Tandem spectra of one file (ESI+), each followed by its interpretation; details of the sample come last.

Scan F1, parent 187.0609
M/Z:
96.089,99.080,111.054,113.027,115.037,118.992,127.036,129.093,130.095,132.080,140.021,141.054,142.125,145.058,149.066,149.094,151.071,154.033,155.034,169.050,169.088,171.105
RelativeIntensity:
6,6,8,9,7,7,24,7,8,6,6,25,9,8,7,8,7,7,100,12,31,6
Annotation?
C8H11O5+; most likely C8H10O5 as [M+H]+. No structure assigned. A better scan would help confirm this. RT 1.6 min.
Peaks:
  99.080 C6H11O+ (loss of C2O4)
  141.054 C7H9O3+ (loss of CH2O2)
  155.034 C7H7O4+ (loss of CH4O)
  169.050 C8H9O4+ (loss of H2O)
Ranked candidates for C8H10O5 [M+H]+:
  COC1OCC(O)C2OC(=O)C=C12, p=5%
  COC(=O)CC1=COCC(O)C1=O (in silico), p=3%
  methyl 5-hydroxy-4,5-dimethyl-2-oxofuran-3-carboxylate, COC(=O)C1=C(C)C(C)(O)OC1=O, p=3%
  something else, p=89%

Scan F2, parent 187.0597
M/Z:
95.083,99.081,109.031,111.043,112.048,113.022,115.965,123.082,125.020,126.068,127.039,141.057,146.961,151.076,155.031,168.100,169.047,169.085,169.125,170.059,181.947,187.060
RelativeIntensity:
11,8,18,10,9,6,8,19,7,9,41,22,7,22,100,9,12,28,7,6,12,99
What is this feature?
Composition C8H11O5+; not identified further. A better scan would help confirm this. RT 1.6 min.

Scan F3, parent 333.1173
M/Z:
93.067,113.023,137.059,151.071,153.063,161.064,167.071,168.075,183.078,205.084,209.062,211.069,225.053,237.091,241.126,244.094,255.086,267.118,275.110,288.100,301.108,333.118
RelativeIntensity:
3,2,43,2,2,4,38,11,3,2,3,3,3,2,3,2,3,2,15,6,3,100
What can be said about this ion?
Small ions: 167.071 C9H11O3+, 113.023 C5H5O3+. RT 1.8 min.

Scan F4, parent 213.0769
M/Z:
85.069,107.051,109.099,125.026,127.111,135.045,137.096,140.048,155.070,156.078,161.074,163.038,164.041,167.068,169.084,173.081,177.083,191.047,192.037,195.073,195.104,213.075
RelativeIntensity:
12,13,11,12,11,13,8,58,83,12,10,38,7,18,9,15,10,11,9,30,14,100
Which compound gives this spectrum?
Composition C10H13O5+; not identified further. A better scan would help confirm this. RT 1.8 min.

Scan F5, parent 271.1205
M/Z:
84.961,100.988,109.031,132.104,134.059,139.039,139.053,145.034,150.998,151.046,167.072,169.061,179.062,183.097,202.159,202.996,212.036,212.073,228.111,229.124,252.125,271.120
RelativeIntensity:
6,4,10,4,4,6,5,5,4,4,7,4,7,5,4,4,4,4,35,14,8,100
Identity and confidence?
No confident match or formula. RT 1.6 min.

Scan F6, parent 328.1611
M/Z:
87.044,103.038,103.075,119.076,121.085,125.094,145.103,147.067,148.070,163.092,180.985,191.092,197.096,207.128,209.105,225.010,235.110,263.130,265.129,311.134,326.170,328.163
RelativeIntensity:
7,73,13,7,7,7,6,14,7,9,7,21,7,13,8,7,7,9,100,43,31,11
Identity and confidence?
Ranked ion formulas (unconfirmed): C12H26NO9+, score 0.66. If right, neutral C12H22O9, [M+NH4]+. If C12H26NO9+: assigned ions: 311.134 C12H23O9+, 265.129 C11H21O7+, 191.092 C8H15O5+, 121.085 C5H13O3+, 103.075 C5H11O2+, 103.038 C4H7O3+, 87.044 C4H7O2+. Losses from the precursor: NH3 to 311.134. RT 1.8 min.

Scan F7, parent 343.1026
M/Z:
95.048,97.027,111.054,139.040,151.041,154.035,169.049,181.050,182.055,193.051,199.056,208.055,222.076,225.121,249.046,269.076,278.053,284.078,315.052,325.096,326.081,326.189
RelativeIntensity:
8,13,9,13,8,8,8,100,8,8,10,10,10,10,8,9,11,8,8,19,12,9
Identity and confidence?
Ion formula probably C15H19O9+. RT 1.6 min.
Peaks:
  95.048 C6H7O+
  139.040 C7H7O3+
  169.049 C8H9O4+
  181.050 C9H9O4+

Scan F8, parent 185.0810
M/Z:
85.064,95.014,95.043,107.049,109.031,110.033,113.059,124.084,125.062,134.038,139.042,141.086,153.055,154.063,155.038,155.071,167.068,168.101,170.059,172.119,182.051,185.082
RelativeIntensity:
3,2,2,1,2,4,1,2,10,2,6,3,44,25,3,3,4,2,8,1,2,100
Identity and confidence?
Composition C9H13O4+; not identified further. A better scan would help confirm this. RT 1.8 min.

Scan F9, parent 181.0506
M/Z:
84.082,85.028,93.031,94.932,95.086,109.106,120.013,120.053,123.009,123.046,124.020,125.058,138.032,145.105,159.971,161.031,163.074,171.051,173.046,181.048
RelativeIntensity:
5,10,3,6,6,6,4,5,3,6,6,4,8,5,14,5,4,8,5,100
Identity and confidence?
Small ions: 85.028 C4H5O2+. RT 1.6 min.

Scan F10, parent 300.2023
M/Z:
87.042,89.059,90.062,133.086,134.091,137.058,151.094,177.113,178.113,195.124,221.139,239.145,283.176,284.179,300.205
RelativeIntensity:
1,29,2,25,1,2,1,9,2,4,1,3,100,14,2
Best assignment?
Ion formula probably C12H30NO7+. A better scan would help confirm this. RT 1.7 min.

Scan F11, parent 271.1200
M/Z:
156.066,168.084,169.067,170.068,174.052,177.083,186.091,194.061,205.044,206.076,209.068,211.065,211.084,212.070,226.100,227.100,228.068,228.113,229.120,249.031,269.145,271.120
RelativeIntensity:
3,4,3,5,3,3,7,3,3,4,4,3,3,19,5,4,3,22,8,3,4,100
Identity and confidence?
Losses from the precursor: HNCO to 228.113. RT 1.7 min.

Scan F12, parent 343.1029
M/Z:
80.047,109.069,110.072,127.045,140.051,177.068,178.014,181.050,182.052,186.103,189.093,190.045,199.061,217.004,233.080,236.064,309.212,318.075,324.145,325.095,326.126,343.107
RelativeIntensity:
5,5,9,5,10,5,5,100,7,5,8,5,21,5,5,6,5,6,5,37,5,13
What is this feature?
Ion formula probably C15H19O9+. RT 1.6 min.
Peaks:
  181.050 C9H9O4+
  233.080 C13H13O4+

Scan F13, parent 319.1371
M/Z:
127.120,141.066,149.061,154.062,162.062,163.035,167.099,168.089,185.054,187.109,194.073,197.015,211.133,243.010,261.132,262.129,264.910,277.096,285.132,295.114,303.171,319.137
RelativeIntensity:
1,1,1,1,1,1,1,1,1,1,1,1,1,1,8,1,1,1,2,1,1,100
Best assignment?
Ion formula probably C12H24NaO8+. A better scan would help confirm this. RT 1.7 min.

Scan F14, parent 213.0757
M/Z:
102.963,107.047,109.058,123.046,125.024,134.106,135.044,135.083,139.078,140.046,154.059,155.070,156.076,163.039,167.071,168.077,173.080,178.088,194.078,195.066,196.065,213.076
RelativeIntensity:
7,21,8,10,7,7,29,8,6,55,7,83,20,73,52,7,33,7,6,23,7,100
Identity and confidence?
C10H13O5+; most likely C10H12O5 as [M+H]+. No structure assigned. A better scan would help confirm this. RT 1.8 min.
Peaks:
  125.024 C6H5O3+ (loss of C4H8O2)
  135.044 C8H7O2+ (loss of C2H6O3)
  140.046 C7H8O3+•
  155.070 C8H11O3+ (loss of C2H2O2)
  163.039 C9H7O3+ (loss of CH6O2)
  213.076 C10H13O5+ precursor
Ranked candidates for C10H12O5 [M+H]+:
  Danielone, COc1cc(C(=O)CO)cc(OC)c1O, p=42%
  something else, p=58%

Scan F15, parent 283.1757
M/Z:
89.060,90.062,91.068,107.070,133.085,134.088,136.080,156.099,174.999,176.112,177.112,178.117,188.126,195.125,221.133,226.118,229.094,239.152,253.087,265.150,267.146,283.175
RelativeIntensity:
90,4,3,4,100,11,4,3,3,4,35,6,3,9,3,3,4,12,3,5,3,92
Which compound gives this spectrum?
[M+H]+ of C12H26O7; best candidate, uncertain: Hexaethylene glycol, OCCOCCOCCOCCOCCOCCO. A better scan would help confirm this. RT 1.7 min.
Peaks:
  89.060 C4H9O2+
  133.085 C6H13O3+
  177.112 C8H17O4+
  283.175 C12H27O7+ precursor
Ranked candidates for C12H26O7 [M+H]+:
  Hexaethylene glycol, OCCOCCOCCOCCOCCOCCO, p=54%
  something else, p=46%
